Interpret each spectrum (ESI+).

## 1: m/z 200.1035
[70.065,215](C4H8N+)  [84.045,999](C4H6NO+)  [86.097,523](C5H12N+)  [90.055,957](C3H8NO2+)  [105.003,315]  [114.066,609](C4H8N3O+ loss of C4H6O2)  [120.012,190]  [155.082,290](C7H11N2O2+ loss of CH3NO)  [182.093,373](C8H12N3O2+ loss of H2O)  [200.103,963](precursor)
Annotation: Best ion formula, uncertain: C8H14N3O3+. RT = 0.3 min

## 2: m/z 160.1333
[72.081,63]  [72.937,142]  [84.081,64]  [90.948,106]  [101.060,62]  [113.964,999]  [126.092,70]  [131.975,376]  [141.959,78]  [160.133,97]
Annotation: Best ion formula, uncertain: C8H18NO2+. Some main peaks are unassigned, so the spectrum may be mixed. RT = 0.3 min

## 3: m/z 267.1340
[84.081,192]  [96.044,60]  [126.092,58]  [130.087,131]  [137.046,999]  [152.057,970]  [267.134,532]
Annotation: Composition C13H19N2O4+; not identified further. This scan alone may not settle the call. RT = 0.4 min

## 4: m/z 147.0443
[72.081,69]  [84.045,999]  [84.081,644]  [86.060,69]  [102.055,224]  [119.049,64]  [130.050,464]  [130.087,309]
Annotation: Small ions: 86.060 C4H8NO+, 84.081 C5H10N+, 84.045 C4H6NO+, 72.081 C4H10N+. RT = 0.4 min

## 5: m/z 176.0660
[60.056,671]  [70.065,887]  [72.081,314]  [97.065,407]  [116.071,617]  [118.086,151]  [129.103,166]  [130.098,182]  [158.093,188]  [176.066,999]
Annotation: No annotation. RT = 0.4 min

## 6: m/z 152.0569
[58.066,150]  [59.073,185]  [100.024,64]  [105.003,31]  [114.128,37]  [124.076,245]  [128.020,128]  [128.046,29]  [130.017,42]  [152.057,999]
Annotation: Best ion formula, uncertain: C5H6N5O+. RT = 0.4 min

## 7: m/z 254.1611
[137.046,381](C5H5N4O+)  [138.050,64]  [167.118,55](C9H15N2O+ loss of C2H5N3O)  [194.129,139](C10H16N3O+ loss of CH4N2O)  [195.113,901](C10H15N2O2+ loss of CH5N3)  [196.117,94]  [237.135,57](C11H17N4O2+ loss of NH3)  [254.161,999](precursor)
Annotation: [M+H]+ of C11H19N5O2; a weak lead is Verpacamide A, NC(N)=NCCCC1NC(=O)C2CCCN2C1=O or something close to it. RT = 0.4 min.
Candidates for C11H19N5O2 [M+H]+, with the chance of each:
Verpacamide A, NC(N)=NCCCC1NC(=O)C2CCCN2C1=O: 0.51
other: 0.49

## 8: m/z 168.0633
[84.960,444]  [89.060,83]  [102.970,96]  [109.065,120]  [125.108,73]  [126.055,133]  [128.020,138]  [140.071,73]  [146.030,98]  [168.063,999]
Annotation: Composition C6H11NNaO3+; not identified further. Another ion of the same compound would help confirm this. RT = 0.4 min

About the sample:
Species: Mus musculus
MS platform: Q Exactive
Study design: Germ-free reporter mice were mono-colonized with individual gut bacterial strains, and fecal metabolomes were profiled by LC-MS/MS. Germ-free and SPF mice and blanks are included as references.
Run details: treatment: mono-colonized with Prevotella buccae; material: feces
Data set: Mono-Colonized GF Reporter Mice
Keywords: Germ-free, Mouse
